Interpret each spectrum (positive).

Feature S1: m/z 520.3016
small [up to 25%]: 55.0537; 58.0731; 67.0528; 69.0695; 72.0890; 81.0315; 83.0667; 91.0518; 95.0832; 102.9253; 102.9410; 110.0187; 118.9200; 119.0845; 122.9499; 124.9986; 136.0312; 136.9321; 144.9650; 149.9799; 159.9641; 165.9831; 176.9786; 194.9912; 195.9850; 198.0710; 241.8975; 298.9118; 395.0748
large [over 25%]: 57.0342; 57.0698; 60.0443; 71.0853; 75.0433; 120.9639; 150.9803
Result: The ion is C23H48NNaO8P+. A better scan would help confirm this. Retention 3.6 min.

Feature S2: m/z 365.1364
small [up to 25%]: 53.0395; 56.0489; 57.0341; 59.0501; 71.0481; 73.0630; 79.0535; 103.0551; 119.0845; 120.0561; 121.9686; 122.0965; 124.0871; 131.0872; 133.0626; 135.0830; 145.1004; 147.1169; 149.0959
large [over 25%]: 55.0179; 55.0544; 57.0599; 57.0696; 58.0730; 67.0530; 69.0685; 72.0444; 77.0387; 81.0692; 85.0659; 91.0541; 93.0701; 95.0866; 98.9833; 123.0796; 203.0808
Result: Best ion formula, uncertain: C20H22NaO5+. A better scan would help confirm this. Confidence 0.78. Retention 3.6 min.

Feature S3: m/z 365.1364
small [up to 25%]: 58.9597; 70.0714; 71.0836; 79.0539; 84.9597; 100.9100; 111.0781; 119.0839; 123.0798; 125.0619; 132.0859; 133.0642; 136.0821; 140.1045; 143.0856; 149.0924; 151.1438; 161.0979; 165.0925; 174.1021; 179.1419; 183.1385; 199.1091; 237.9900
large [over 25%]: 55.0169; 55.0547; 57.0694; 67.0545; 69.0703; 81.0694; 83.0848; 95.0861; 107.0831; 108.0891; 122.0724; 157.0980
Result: Best ion formula, uncertain: C20H22NaO5+. A better scan would help confirm this. Confidence 0.78. Retention 3.6 min.

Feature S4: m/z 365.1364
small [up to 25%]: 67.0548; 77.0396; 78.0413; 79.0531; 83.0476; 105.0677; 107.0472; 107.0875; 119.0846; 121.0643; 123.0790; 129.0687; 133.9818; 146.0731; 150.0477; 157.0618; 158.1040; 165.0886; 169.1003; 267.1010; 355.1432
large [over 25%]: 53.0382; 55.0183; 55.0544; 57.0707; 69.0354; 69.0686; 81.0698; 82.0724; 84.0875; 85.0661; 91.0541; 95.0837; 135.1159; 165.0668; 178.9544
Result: Best ion formula, uncertain: C20H22NaO5+. A better scan would help confirm this. Confidence 0.78. Retention 3.6 min.

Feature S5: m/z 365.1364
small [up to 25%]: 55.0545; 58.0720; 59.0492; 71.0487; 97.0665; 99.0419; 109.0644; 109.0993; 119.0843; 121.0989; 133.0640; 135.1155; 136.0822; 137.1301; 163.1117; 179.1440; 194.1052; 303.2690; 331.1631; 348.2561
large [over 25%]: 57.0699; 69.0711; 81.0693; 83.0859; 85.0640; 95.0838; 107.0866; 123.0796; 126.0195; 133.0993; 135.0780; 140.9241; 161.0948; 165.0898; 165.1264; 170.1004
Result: Best ion formula, uncertain: C20H22NaO5+. A better scan would help confirm this. Confidence 0.76. Retention 3.6 min.

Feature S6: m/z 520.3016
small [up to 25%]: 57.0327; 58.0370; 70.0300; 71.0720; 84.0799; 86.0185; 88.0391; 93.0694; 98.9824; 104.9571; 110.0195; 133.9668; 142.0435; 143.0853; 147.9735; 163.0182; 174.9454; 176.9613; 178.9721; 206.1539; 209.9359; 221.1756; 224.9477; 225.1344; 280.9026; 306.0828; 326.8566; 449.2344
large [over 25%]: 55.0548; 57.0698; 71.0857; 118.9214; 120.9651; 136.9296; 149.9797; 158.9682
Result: The ion is C23H48NNaO8P+. A better scan would help confirm this. Confidence 0.94. Retention 3.5 min.

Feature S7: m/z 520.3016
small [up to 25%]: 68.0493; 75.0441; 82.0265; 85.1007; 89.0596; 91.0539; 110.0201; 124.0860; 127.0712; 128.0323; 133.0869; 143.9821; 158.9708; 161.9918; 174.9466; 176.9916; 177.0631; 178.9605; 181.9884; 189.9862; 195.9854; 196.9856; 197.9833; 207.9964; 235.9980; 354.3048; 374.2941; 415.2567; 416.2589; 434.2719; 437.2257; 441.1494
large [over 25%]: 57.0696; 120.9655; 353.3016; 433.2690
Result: The ion is C23H48NNaO8P+. A better scan would help confirm this. Confidence 0.93. Retention 3.5 min.

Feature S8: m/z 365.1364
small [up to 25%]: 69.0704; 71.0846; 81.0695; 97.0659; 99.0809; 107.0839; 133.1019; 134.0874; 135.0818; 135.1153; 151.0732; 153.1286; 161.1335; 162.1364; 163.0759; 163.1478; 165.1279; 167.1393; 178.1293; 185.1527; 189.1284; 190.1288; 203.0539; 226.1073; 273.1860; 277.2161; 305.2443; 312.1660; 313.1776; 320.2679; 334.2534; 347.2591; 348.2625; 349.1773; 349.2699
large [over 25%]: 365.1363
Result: Best ion formula, uncertain: C20H22NaO5+. A better scan would help confirm this. Retention 3.6 min.

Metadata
Organism or sample type: Tunicata
Instrument: 6545 Q-TOF LC/MS
Preparation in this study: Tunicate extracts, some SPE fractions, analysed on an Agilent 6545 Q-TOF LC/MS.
Method: Agilent 6545 Q-TOF LC/MS
Material: tunicate
Title: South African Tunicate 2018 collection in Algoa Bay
